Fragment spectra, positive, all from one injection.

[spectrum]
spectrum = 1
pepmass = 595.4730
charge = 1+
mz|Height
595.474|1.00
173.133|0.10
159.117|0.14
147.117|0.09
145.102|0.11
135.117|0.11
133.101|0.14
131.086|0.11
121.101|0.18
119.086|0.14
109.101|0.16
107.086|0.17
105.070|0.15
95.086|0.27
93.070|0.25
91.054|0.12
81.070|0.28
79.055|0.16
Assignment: Best ion formula, uncertain: C39H63O4+. Retention 12.9 min.
Peak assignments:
  595.474 precursor
  173.133 C13H17+
  159.117 C12H15+
  147.117 C11H15+
  145.102 C11H13+
  135.117 C10H15+
  133.101 C10H13+
  131.086 C10H11+
  121.101 C9H13+
  119.086 C9H11+
  109.101 C8H13+
  107.086 C8H11+
  105.070 C8H9+
  95.086 C7H11+
  93.070 C7H9+
  91.054 C7H7+
  81.070 C6H9+
  79.055 C6H7+

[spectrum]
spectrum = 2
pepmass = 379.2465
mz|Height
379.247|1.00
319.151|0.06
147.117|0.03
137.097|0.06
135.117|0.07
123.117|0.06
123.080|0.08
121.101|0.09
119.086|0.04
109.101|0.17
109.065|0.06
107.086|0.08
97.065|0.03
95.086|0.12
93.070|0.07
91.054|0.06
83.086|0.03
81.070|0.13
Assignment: C20H36NaO5+; most likely C20H36O5 as [M+Na]+. No structure assigned. Retention 12.9 min.
Peak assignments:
  379.247 precursor
  147.117 C11H15+
  137.097 C9H13O+
  135.117 C10H15+
  123.117 C9H15+
  123.080 C8H11O+
  121.101 C9H13+
  119.086 C9H11+
  109.101 C8H13+
  109.065 C7H9O+
  107.086 C8H11+
  97.065 C6H9O+
  95.086 C7H11+
  93.070 C7H9+
  91.054 C7H7+
  83.086 C6H11+
  81.070 C6H9+

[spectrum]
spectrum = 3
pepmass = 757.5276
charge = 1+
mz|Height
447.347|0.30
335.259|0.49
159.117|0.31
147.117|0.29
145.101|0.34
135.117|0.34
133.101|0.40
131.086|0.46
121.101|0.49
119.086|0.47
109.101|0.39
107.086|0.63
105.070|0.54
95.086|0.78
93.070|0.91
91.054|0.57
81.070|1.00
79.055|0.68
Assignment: Fragments with one fitting formula: 159.117 C12H15+, 147.117 C11H15+, 145.101 C11H13+, 135.117 C10H15+, 133.101 C10H13+, 131.086 C10H11+, 121.101 C9H13+, 119.086 C9H11+, 109.101 C8H13+, 107.086 C8H11+, 105.070 C8H9+, 95.086 C7H11+, 93.070 C7H9+, 91.054 C7H7+, 81.070 C6H9+, 79.055 C6H7+. Tentative formulas, best first: C45H73O9+ (100% of fragment height). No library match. Retention 13.0 min.

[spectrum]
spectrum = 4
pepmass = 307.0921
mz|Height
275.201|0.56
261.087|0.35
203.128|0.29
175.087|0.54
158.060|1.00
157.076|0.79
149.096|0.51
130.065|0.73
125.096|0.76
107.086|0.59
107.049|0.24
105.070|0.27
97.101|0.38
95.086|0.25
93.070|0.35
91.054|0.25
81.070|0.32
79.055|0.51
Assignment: C14H15N2O6+; most likely C14H14N2O6 as [M+H]+. No structure assigned. A better scan would help confirm this. Retention 13.0 min.
Peak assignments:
  261.087 C13H13N2O4+ loss of CH2O2
  175.087 C10H11N2O+
  158.060 C10H8NO+
  157.076 C10H9N2+
  149.096 C10H13O+
  130.065 C9H8N+
  107.086 C8H11+
  107.049 C7H7O+
  105.070 C8H9+
  95.086 C7H11+
  93.070 C7H9+
  91.054 C7H7+
  81.070 C6H9+
  79.055 C6H7+

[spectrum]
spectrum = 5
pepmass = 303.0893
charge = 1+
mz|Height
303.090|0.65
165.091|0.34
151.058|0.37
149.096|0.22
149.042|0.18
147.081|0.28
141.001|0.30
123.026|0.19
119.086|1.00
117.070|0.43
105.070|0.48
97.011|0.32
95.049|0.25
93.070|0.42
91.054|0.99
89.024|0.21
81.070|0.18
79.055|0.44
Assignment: Precursor loses C6H12O6 to 123.026. Tentative formulas, best first: C13H19O6S+ (100% of fragment height). The first would be C13H18O6S as [M+H]+. If C13H19O6S+: fragments: 165.091 C10H13O2+, 151.058 C9H11S+, 149.096 C10H13O+, 149.042 C9H9S+, 147.081 C10H11O+, 141.001 C6H5O2S+, 123.026 C7H7S+, 119.086 C9H11+, 117.070 C9H9+, 105.070 C8H9+, 97.011 C5H5S+, 95.049 C6H7O+, 93.070 C7H9+, 91.054 C7H7+, 89.024 C3H5O3+, 81.070 C6H9+, 79.055 C6H7+. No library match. Retention 13.1 min.

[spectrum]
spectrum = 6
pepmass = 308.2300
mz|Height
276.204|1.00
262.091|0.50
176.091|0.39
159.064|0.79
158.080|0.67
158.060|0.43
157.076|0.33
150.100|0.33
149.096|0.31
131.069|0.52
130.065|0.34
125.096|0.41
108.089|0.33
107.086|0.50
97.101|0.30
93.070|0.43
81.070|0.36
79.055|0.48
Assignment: Composition C19H31O3+; not identified further. The selected precursor is its M+1 isotope peak. Retention 13.1 min.

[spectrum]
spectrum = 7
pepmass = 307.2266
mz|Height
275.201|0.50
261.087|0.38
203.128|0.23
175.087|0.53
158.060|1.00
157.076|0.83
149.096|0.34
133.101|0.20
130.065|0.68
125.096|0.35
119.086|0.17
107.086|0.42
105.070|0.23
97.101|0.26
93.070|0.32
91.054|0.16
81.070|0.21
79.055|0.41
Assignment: Composition C19H31O3+; not identified further. Retention 13.1 min.
Peak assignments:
  275.201 C18H27O2+ loss of CH4O
  149.096 C10H13O+
  133.101 C10H13+
  125.096 C8H13O+
  119.086 C9H11+
  107.086 C8H11+
  105.070 C8H9+
  97.101 C7H13+
  93.070 C7H9+
  91.054 C7H7+
  81.070 C6H9+
  79.055 C6H7+

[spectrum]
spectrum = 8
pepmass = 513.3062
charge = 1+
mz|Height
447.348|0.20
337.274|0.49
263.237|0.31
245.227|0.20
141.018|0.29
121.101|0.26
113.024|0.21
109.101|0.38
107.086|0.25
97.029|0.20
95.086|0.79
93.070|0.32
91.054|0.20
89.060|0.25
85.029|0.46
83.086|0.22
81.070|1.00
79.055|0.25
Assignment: Tentatively CCCCCCCCC=CCCCCCCCC(=O)OCC(O)COC(=O)CC(O)(CC(=O)O)C(=O)O or a related isomer (C27H46O10, [M+H-H2O]+). Class: Fatty Acyls. Retention 13.2 min.
Peak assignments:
  337.274 C21H37O3+
  263.237 C18H31O+
  245.227 C18H29+
  141.018 C6H5O4+
  121.101 C9H13+
  113.024 C5H5O3+
  109.101 C8H13+
  107.086 C8H11+
  97.029 C5H5O2+
  95.086 C7H11+
  93.070 C7H9+
  91.054 C7H7+
  89.060 C4H9O2+
  85.029 C4H5O2+
  83.086 C6H11+
  81.070 C6H9+
  79.055 C6H7+

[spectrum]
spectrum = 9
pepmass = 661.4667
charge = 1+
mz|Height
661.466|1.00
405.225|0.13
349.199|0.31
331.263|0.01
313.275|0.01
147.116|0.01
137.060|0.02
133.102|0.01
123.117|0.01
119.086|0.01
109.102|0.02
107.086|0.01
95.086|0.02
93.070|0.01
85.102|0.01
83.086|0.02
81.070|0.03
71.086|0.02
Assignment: Tentatively CCCCCC(O)C=CC1C(O)CC(O)C1CC=CCC(=O)OC(CO)COC(=O)CCCCCCCCCCCCC(C)C or a related isomer (C37H66O8, [M+Na]+). Class: Fatty Acyls. Retention 13.2 min.
Candidates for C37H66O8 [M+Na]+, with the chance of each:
  16% CCCCCC(O)C=CC1C(O)CC(O)C1CC=CCC(=O)OCC(O)COC(=O)CCCCCCCCCCCCC(C)C
  9% CCCCCCCCCCCCCCCC(=O)OCC(O)COC(=O)CC=CCC1C(O)CC(O)C1C=CC(O)CCCCC
  3% CCCCCC(O)C=CC1C(O)CC(O)C1CC=CCC(=O)OC(CO)COC(=O)CCCCCCCCCCCCC(C)C
  3% CCCCCCCCCCCCCCCC(=O)OCC(CO)OC(=O)CC=CCC1C(O)CC(O)C1C=CC(O)CCCCC
  69% not listed
Peak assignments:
  661.466 precursor
  405.225 C21H34NaO6+
  349.199 C18H30NaO5+
  137.060 C8H9O2+
  109.102 C8H13+
  95.086 C7H11+
  83.086 C6H11+
  81.070 C6H9+
  71.086 C5H11+

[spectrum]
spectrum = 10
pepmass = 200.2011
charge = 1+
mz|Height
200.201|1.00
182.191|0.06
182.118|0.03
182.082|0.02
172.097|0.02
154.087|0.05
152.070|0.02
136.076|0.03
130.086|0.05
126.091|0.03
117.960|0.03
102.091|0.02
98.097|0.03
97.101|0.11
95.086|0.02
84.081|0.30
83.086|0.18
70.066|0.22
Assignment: C12H26NO+; most likely C12H25NO as [M+H]+. No structure assigned. Retention 13.3 min.
Peak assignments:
  200.201 precursor
  182.191 C12H24N+ loss of H2O
  102.091 C5H12NO+ loss of C7H14
  98.097 C6H12N+
  97.101 C7H13+
  95.086 C7H11+
  84.081 C5H10N+
  83.086 C6H11+
  70.066 C4H8N+

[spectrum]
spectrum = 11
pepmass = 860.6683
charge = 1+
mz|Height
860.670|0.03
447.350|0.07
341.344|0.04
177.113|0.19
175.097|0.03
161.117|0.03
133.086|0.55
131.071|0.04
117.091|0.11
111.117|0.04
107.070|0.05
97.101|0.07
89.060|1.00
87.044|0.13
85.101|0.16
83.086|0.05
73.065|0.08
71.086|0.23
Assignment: Tentatively CCCCCCCCCCCCCCCCCCOCCOCCOCCOCCOCCOCCOCCOCCOCCOCCOCCOCCOCCO or a related isomer (C44H90O14, [M+NH4]+). Class: Organooxygen compounds. Retention 13.4 min.
Candidates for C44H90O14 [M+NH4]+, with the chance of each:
  59% CCCCCCCCCCCCCCCCCCOCCOCCOCCOCCOCCOCCOCCOCCOCCOCCOCCOCCOCCO
  41% not listed
Peak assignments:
  860.670 precursor
  177.113 C8H17O4+
  133.086 C6H13O3+
  117.091 C6H13O2+
  107.070 C4H11O3+
  97.101 C7H13+
  89.060 C4H9O2+
  87.044 C4H7O2+
  85.101 C6H13+
  83.086 C6H11+
  73.065 C4H9O+
  71.086 C5H11+

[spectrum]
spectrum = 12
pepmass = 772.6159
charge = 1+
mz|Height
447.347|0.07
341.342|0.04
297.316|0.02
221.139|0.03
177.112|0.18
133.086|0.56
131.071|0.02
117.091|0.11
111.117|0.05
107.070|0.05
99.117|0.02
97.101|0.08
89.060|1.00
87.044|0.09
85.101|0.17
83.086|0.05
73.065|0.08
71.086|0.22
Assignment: Tentatively CCCCCCCCCCCCCCCCCCOCCOCCOCCOCCOCCOCCOCCOCCOCCOCCOCCO or a related isomer (C40H82O12, [M+NH4]+). Class: Organooxygen compounds. Retention 13.4 min.
Candidates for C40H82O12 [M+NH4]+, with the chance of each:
  56% CCCCCCCCCCCCCCCCCCOCCOCCOCCOCCOCCOCCOCCOCCOCCOCCOCCO
  44% not listed
Peak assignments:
  177.112 C8H17O4+
  133.086 C6H13O3+
  117.091 C6H13O2+
  111.117 C8H15+
  107.070 C4H11O3+
  97.101 C7H13+
  89.060 C4H9O2+
  87.044 C4H7O2+
  85.101 C6H13+
  83.086 C6H11+
  73.065 C4H9O+
  71.086 C5H11+

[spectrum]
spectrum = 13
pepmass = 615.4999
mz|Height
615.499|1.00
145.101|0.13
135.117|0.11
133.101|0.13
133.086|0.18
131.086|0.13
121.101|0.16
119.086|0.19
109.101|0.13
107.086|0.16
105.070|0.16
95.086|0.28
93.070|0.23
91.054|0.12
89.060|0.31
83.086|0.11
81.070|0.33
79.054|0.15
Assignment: C39H67O5+; most likely C39H66O5 as [M+H]+. No structure assigned. Class: Glycerolipids. A better scan would help confirm this. Retention 13.7 min.
Peak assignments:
  615.499 precursor
  145.101 C11H13+
  135.117 C10H15+
  133.101 C10H13+
  131.086 C10H11+
  121.101 C9H13+
  119.086 C9H11+
  109.101 C8H13+
  107.086 C8H11+
  105.070 C8H9+
  95.086 C7H11+
  93.070 C7H9+
  91.054 C7H7+
  83.086 C6H11+
  81.070 C6H9+
  79.054 C6H7+

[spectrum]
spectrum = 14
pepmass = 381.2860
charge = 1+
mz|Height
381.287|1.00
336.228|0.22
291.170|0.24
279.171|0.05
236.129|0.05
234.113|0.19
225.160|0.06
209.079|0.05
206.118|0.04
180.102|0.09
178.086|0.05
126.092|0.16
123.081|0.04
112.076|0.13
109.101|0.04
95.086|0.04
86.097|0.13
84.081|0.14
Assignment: Best ion formula, uncertain: C20H37N4O3+. A better scan would help confirm this. Retention 13.7 min.
Candidates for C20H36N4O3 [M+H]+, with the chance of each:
  25% CCCCN1C(=O)C(CC(=O)NCCCN(C)C)CC(C(=O)N(C)C)=C1C
  75% not listed
Peak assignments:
  381.287 precursor
  336.228 C18H30N3O3+ loss of C2H7N
  279.171 C15H23N2O3+
  236.129 C13H18NO3+
  225.160 C12H21N2O2+
  206.118 C12H16NO2+
  180.102 C10H14NO2+
  178.086 C10H12NO2+
  126.092 C7H12NO+
  123.081 C8H11O+
  112.076 C6H10NO+
  109.101 C8H13+
  95.086 C7H11+
  86.097 C5H12N+
  84.081 C5H10N+

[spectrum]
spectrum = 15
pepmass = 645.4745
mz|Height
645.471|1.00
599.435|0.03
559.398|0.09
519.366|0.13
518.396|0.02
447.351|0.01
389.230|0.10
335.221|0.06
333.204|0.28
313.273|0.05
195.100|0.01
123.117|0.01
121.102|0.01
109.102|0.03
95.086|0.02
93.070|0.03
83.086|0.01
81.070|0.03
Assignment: C37H66NaO7+; most likely C37H66O7 as [M+Na]+. No structure assigned. Retention 13.7 min.
Peak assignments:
  645.471 precursor
  519.366 C29H52NaO6+
  389.230 C21H34NaO5+
  333.204 C18H30NaO4+
  313.273 C19H37O3+
  195.100 C9H16NaO3+
  123.117 C9H15+
  121.102 C9H13+
  109.102 C8H13+
  95.086 C7H11+
  93.070 C7H9+
  83.086 C6H11+
  81.070 C6H9+

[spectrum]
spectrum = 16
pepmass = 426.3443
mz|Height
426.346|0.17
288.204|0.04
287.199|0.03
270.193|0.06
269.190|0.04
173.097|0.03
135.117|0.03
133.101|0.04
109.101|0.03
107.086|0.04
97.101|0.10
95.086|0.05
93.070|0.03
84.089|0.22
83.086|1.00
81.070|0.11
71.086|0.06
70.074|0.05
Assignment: Tentatively stigmasta-4,22-diene-3,6-dione, CCC(C=CC(C)C1CCC2C3CC(=O)C4=CC(=O)CCC4(C)C3CCC12C)C(C)C or a related isomer (C29H44O2, [M+H]+). Class: Steroids and steroid derivatives. The selected precursor is its M+1 isotope peak. Retention 13.8 min.

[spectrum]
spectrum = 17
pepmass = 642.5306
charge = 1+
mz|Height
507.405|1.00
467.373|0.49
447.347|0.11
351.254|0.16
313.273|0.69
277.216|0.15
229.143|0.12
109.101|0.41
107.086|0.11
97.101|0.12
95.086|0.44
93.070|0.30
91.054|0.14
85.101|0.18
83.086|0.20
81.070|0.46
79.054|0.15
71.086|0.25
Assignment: Best ion formula, uncertain: C37H72NO7+. Retention 13.8 min.
Peak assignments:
  467.373 C28H51O5+
  351.254 C21H35O4+
  313.273 C19H37O3+
  277.216 C18H29O2+
  229.143 C12H21O4+
  109.101 C8H13+
  107.086 C8H11+
  97.101 C7H13+
  95.086 C7H11+
  93.070 C7H9+
  91.054 C7H7+
  85.101 C6H13+
  83.086 C6H11+
  81.070 C6H9+
  79.054 C6H7+
  71.086 C5H11+

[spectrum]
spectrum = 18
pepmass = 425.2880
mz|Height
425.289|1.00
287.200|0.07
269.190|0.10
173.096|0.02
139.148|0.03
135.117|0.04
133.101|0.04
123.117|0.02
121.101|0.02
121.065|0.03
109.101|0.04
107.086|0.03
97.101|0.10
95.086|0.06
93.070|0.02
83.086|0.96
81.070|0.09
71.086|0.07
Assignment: C22H42NaO6+; most likely C22H42O6 as [M+Na]+. No structure assigned. Another ion of the same compound would help confirm this. Retention 13.8 min.
Peak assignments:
  425.289 precursor
  287.200 C19H27O2+
  269.190 C19H25O+
  135.117 C10H15+
  133.101 C10H13+
  109.101 C8H13+
  97.101 C7H13+
  95.086 C7H11+
  83.086 C6H11+
  81.070 C6H9+
  71.086 C5H11+

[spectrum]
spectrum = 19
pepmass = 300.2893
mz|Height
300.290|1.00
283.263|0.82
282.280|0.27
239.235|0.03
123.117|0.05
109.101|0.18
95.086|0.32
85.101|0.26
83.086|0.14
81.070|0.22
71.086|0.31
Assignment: Likely Palmitoylethanolamide, CCCCCCCCCCCCCCCC(=O)NCCO or a close isomer (C18H37NO2, [M+H]+). Class: Organonitrogen compounds. Retention 13.8 min.
Candidates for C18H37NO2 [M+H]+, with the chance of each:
  75% Palmitoylethanolamide, CCCCCCCCCCCCCCCC(=O)NCCO
  4% 2-aminoethyl hexadecanoate, CCCCCCCCCCCCCCCC(=O)OCCN
  21% not listed
Peak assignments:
  300.290 precursor
  283.263 C18H35O2+ loss of NH3
  282.280 C18H36NO+ loss of H2O
  123.117 C9H15+
  109.101 C8H13+
  95.086 C7H11+
  85.101 C6H13+
  83.086 C6H11+
  81.070 C6H9+
  71.086 C5H11+

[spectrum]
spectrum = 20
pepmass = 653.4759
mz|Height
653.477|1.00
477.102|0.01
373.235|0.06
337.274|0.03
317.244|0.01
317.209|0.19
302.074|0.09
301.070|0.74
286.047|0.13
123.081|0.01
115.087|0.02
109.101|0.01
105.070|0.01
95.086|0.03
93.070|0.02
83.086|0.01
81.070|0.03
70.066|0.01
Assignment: Best ion formula, uncertain: C39H66NaO6+. Another ion of the same compound would help confirm this. Retention 13.8 min.

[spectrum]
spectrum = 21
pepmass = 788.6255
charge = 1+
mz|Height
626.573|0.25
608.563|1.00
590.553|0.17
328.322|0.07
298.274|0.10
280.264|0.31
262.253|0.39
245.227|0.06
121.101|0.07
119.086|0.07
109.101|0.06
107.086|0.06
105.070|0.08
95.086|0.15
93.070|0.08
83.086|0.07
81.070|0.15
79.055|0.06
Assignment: A weak lead: HexCer 38:1;O4, C44H85NO10, [M+H]+. Retention 13.9 min.
Peak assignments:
  626.573 C38H76NO5+
  608.563 C38H74NO4+
  590.553 C38H72NO3+
  328.322 C20H42NO2+
  298.274 C18H36NO2+
  280.264 C18H34NO+
  262.253 C18H32N+
  245.227 C18H29+
  121.101 C9H13+
  119.086 C9H11+
  109.101 C8H13+
  107.086 C8H11+
  105.070 C8H9+
  95.086 C7H11+
  93.070 C7H9+
  83.086 C6H11+
  81.070 C6H9+
  79.055 C6H7+

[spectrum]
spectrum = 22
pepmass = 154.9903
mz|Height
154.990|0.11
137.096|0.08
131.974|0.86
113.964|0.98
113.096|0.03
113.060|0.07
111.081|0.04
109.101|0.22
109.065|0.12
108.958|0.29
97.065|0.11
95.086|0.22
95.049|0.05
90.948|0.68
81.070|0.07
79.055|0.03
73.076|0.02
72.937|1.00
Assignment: Reads as inorganic or metal-containing ion. Retention 13.9 min.

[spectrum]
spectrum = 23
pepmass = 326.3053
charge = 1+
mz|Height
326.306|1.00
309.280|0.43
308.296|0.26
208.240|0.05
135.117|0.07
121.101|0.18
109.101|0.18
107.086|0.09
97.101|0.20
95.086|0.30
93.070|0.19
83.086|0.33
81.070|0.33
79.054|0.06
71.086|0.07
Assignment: A weak lead: NAE 18:1, C20H39NO2, [M+H]+. Retention 13.9 min.
Peak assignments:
  326.306 precursor
  309.280 C20H37O2+ loss of NH3
  308.296 C20H38NO+ loss of H2O
  135.117 C10H15+
  121.101 C9H13+
  109.101 C8H13+
  107.086 C8H11+
  97.101 C7H13+
  95.086 C7H11+
  93.070 C7H9+
  83.086 C6H11+
  81.070 C6H9+
  79.054 C6H7+
  71.086 C5H11+

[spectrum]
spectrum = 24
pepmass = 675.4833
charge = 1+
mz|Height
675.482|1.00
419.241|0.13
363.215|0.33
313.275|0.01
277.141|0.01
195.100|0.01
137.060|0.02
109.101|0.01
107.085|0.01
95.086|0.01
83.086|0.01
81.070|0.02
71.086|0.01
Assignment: Best ion formula, uncertain: C38H68NaO8+. Retention 14.0 min.
Peak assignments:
  675.482 precursor
  419.241 C22H36NaO6+
  363.215 C19H32NaO5+
  137.060 C8H9O2+
  95.086 C7H11+
  83.086 C6H11+
  81.070 C6H9+

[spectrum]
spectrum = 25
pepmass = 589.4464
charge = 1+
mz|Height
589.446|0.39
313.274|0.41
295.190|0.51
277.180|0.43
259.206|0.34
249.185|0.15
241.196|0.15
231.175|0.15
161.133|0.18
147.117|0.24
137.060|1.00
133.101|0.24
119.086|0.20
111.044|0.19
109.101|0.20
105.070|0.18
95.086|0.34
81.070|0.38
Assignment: Best ion formula, uncertain: C36H61O6+. Another ion of the same compound would help confirm this. Retention 14.1 min.
Peak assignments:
  589.446 precursor
  313.274 C19H37O3+
  295.190 C17H27O4+
  277.180 C17H25O3+
  259.206 C18H27O+
  249.185 C16H25O2+
  241.196 C18H25+
  231.175 C16H23O+
  161.133 C12H17+
  147.117 C11H15+
  137.060 C8H9O2+
  133.101 C10H13+
  119.086 C9H11+
  111.044 C6H7O2+
  109.101 C8H13+
  105.070 C8H9+
  95.086 C7H11+
  81.070 C6H9+

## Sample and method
Species: Solanum lycopersicum
Instrument: Q Exactive
Sample metadata: extract: methanol-water (1:1); method: Scherzo column, positive ESI, Q Exactive; material: Mesocarp
Title: Tomato Endophyte Positive Mode
Tags: Tomato, Endophyte
